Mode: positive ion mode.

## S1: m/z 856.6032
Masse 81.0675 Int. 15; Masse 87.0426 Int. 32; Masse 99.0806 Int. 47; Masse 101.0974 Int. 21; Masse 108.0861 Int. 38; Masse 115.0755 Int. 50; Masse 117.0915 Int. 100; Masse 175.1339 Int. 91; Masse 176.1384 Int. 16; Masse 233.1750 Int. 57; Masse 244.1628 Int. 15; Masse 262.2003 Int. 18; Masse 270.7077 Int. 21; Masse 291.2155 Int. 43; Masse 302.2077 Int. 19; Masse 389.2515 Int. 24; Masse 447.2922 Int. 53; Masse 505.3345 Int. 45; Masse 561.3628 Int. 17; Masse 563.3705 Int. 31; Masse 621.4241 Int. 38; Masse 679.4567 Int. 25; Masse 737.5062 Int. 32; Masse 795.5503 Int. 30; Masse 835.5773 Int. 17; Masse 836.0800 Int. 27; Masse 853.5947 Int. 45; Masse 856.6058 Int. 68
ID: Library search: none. No confident formula. Fragments with one fitting formula: 117.0915 C6H13O2+, 115.0755 C6H11O2+, 99.0806 C6H11O+. It comes off at 553 s.

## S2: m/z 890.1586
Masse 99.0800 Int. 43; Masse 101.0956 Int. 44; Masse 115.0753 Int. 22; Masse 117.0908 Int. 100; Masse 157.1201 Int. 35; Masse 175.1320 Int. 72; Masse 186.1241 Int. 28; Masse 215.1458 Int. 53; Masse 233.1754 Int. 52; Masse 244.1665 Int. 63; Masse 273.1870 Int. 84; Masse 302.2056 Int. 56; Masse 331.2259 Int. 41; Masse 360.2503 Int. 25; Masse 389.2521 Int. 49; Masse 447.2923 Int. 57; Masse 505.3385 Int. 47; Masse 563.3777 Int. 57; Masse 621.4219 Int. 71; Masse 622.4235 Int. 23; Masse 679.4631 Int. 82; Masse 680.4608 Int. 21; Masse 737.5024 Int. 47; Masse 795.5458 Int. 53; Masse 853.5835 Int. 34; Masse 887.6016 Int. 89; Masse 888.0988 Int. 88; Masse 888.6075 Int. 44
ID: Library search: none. No confident formula. Fragments with one fitting formula: 115.0753 C6H11O2+. It comes off at 565 s.

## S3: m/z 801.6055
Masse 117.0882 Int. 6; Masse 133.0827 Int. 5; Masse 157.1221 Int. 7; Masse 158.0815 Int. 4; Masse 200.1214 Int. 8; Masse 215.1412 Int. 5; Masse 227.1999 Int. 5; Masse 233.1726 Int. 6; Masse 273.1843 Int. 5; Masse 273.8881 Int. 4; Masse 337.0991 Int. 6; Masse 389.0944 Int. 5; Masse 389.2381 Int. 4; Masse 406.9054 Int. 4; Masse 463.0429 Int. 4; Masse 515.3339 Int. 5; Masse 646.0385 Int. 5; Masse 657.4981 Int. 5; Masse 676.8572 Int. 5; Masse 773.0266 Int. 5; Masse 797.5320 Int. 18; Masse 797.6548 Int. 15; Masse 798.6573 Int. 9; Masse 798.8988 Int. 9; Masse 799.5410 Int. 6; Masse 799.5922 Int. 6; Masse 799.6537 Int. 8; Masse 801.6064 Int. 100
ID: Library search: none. No confident formula. Fragments with one fitting formula: 158.0815 C7H12NO3+. It comes off at 565 s.

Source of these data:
Sample origin: Homo sapiens
Instrument: maXis
Material: feces
Study: Danone fermentation study
Keywords: fecal, fermentation, fermented foods
Repository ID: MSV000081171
